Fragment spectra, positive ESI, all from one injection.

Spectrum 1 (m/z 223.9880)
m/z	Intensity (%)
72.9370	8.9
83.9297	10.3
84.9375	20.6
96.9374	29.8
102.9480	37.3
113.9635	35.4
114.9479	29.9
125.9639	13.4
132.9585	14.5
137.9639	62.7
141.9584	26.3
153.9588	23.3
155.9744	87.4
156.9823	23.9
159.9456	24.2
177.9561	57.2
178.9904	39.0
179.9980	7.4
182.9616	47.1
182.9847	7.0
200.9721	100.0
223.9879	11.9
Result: Likely inorganic or metal-containing ion. RT = 347 s

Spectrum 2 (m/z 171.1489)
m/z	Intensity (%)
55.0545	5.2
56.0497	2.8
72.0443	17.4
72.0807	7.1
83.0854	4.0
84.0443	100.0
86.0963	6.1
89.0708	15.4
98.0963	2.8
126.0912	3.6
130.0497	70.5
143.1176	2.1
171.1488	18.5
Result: Likely formula C9H18N2O ([M+H]+, ion C9H19N2O+). RT = 347 s.
Peaks: 171.1488 precursor | 89.0708 C3H9N2O+ (loss of C6H10) | 86.0963 C5H12N+ (loss of C4H7NO) | 84.0443 C4H6NO+ (loss of C5H13N) | 83.0854 C6H11+ (loss of C3H8N2O) | 72.0807 C4H10N+ (loss of C5H9NO) | 72.0443 C3H6NO+ (loss of C6H13N) | 55.0545 C4H7+

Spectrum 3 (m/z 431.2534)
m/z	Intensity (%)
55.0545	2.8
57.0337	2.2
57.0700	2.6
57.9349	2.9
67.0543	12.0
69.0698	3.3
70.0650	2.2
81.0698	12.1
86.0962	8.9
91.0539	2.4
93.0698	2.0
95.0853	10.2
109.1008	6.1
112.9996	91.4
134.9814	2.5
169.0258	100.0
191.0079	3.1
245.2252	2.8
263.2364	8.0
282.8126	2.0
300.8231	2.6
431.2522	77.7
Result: Ion formula probably C20H41NaO6P+. A better scan would help confirm this. RT = 347 s.
Peaks: 431.2522 precursor | 263.2364 C18H31O+ | 109.1008 C8H13+ | 95.0853 C7H11+ | 81.0698 C6H9+ | 67.0543 C5H7+
Chance of each structure for C20H41O6P [M+Na]+: CCCCCCCCCCCCCCCC1OCC(COP(=O)(O)OC)O1 (in silico): 11% | something else: 89%

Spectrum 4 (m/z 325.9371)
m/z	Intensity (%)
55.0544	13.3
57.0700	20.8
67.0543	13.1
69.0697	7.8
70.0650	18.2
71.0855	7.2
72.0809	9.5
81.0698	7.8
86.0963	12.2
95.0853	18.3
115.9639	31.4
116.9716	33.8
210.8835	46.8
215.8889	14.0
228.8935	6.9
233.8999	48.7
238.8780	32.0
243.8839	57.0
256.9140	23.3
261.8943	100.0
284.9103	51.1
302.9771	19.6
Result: Likely inorganic or metal-containing ion. RT = 348 s

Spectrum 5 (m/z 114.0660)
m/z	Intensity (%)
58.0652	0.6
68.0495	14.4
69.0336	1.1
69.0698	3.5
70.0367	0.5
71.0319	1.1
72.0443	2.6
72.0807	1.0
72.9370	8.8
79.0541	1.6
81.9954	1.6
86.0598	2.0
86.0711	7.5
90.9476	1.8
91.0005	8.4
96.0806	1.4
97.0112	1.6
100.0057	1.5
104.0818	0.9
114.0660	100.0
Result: Composition C4H8N3O+; not identified further. A better scan would help confirm this. RT = 349 s

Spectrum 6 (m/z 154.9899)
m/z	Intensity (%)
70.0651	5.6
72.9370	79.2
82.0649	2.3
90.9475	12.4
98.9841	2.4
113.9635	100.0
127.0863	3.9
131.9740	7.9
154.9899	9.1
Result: Likely inorganic or metal-containing ion. RT = 349 s

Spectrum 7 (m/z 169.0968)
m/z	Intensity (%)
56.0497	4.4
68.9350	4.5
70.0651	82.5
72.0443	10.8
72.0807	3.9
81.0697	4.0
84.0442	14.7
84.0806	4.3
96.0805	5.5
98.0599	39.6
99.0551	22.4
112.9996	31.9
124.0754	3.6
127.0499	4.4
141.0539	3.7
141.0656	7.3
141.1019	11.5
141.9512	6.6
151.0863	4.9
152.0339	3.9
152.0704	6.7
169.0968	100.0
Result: [M+H]+ of C8H12N2O2; best candidate, uncertain: Cyclo(-Ala-Pro), CC1N=C(O)C2CCCN2C1=O. RT = 349 s.
Peaks: 169.0968 precursor | 152.0704 C8H10NO2+ (loss of NH3) | 151.0863 C8H11N2O+ (loss of H2O) | 141.1019 C7H13N2O+ (loss of CO) | 141.0656 C6H9N2O2+ (loss of C2H4) | 127.0499 C5H7N2O2+ (loss of C3H6) | 124.0754 C7H10NO+ (loss of CH3NO) | 99.0551 C4H7N2O+ (loss of C4H6O) | 98.0599 C5H8NO+ (loss of C3H5NO) | 96.0805 C6H10N+ (loss of C2H3NO2) | 84.0806 C5H10N+ (loss of C3H3NO2) | 84.0442 C4H6NO+ (loss of C4H7NO) | 81.0697 C6H9+ (loss of C2H4N2O2) | 72.0807 C4H10N+ (loss of C4H3NO2) | 72.0443 C3H6NO+ (loss of C5H7NO) | 70.0651 C4H8N+ (loss of C4H5NO2) | 56.0497 C3H6N+
Chance of each structure for C8H12N2O2 [M+H]+: Cyclo(-Ala-Pro), CC1N=C(O)C2CCCN2C1=O: 65% | 3-methyl-6-prop-2-enylpiperazine-2,5-dione, C=CCC1NC(=O)C(C)NC1=O: 3% | something else: 32%

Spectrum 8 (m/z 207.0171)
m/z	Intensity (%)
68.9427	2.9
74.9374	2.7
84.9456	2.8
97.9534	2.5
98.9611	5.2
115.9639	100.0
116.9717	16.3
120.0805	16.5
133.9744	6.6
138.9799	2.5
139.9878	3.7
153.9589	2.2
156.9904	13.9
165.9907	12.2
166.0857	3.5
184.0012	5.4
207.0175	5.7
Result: Likely inorganic or metal-containing ion. RT = 349 s

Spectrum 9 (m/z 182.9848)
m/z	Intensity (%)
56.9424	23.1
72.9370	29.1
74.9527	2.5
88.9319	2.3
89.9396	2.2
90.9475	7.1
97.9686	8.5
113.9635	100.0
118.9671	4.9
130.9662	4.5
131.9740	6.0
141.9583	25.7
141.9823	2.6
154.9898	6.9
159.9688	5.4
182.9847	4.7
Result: Likely inorganic or metal-containing ion. RT = 351 s

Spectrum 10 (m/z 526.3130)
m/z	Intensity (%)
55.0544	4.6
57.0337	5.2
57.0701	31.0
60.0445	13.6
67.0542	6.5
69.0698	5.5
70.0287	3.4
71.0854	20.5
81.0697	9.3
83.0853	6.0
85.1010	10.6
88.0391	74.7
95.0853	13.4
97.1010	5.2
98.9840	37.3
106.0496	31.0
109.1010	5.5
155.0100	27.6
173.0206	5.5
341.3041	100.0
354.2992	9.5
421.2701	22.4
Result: A weak lead: LPS 18:0, C24H48NO9P, [M+H]+. RT = 352 s.
Peaks: 421.2701 C21H42O6P+ | 354.2992 C21H40NO3+ | 341.3041 C21H41O3+ | 173.0206 C3H10O6P+ | 155.0100 C3H8O5P+ | 109.1010 C8H13+ | 106.0496 C3H8NO3+ | 98.9840 H4O4P+ | 97.1010 C7H13+ | 95.0853 C7H11+ | 88.0391 C3H6NO2+ | 85.1010 C6H13+ | 83.0853 C6H11+ | 81.0697 C6H9+ | 71.0854 C5H11+ | 69.0698 C5H9+ | 67.0542 C5H7+ | 60.0445 C2H6NO+ | 57.0701 C4H9+ | 57.0337 C3H5O+ | 55.0544 C4H7+

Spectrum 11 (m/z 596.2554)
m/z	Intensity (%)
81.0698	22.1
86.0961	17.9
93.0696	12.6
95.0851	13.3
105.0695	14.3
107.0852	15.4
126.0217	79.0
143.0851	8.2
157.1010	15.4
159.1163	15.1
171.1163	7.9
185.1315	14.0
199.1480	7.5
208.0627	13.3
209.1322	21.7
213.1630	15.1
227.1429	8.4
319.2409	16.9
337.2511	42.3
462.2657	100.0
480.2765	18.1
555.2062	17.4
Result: Ion formula probably C26H46NO10S2+. Class: Steroids and steroid derivatives. RT = 352 s.
Peaks: 337.2511 C24H33O+ | 319.2409 C24H31+ | 227.1429 C16H19O+ | 213.1630 C16H21+ | 209.1322 C16H17+ | 208.0627 C7H14NO4S+ | 199.1480 C15H19+ | 185.1315 C14H17+ | 171.1163 C13H15+ | 159.1163 C12H15+ | 157.1010 C12H13+ | 143.0851 C11H11+ | 126.0217 C2H8NO3S+ | 107.0852 C8H11+ | 105.0695 C8H9+ | 95.0851 C7H11+ | 93.0696 C7H9+ | 86.0961 C5H12N+ | 81.0698 C6H9+

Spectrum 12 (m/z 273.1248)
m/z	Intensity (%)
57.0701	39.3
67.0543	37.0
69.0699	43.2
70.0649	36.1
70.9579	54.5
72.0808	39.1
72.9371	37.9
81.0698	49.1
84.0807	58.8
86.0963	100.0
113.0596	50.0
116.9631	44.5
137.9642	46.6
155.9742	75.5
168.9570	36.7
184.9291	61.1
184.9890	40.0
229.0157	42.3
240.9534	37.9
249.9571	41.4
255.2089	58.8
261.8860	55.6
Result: Reads as iron adduct ion (FeC11H25N2O2+). A better scan would help confirm this. RT = 352 s

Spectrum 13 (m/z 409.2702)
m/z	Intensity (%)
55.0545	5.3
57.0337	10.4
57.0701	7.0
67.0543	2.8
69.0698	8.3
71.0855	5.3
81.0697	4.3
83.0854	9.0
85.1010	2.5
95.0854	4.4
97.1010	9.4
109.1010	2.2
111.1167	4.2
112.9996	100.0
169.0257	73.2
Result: Likely formula C20H41O6P ([M+H]+, ion C20H42O6P+). RT = 353 s.
Peaks: 169.0257 C4H10O5P+ | 112.9996 CH6O4P+ | 111.1167 C8H15+ | 97.1010 C7H13+ | 95.0854 C7H11+ | 83.0854 C6H11+ | 81.0697 C6H9+ | 71.0855 C5H11+ | 69.0698 C5H9+ | 57.0701 C4H9+ | 57.0337 C3H5O+ | 55.0545 C4H7+
Chance of each structure for C20H41O6P [M+H]+: CCCCCCCCCCCCCCCC1OCC(COP(=O)(O)OC)O1 (in silico): 19% | something else: 81%

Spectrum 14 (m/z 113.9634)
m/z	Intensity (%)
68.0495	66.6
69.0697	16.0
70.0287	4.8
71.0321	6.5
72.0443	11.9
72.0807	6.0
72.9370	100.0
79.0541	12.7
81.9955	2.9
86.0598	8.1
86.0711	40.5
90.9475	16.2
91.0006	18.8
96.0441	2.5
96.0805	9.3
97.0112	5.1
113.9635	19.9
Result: Reads as iron adduct ion (FeC2H4NO+). RT = 354 s

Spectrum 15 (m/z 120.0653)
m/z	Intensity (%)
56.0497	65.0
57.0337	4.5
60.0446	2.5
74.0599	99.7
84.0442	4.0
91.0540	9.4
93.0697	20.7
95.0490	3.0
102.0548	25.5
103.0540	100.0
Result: Likely formula C4H9NO3 ([M+H]+, ion C4H10NO3+). Class: Carboxylic acids and derivatives. RT = 354 s.
Peaks: 102.0548 C4H8NO2+ (loss of H2O) | 84.0442 C4H6NO+ (loss of 2 H2O) | 74.0599 C3H8NO+ (loss of CH2O2) | 57.0337 C3H5O+ (loss of CH5NO2) | 56.0497 C3H6N+ (loss of CH2O2 + H2O)
Chance of each structure for C4H9NO3 [M+H]+: threonine, CC(O)C(N)C(=O)O: 30% | O=C(O)CNCCO: 7% | something else: 63%

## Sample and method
Species: Mus musculus
Mass spectrometer: Q Exactive
Preparation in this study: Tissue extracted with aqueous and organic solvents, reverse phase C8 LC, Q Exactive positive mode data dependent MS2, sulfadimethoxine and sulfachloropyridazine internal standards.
Material: small intestine tissue
Distance from anus: 50 cm
Health: healthy
Treatment: uninfected control
Setting: duodenum
Method: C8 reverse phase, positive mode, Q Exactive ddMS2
Time: 89 days post infection
Dataset: Mice GIMap Small-Intestine Positive
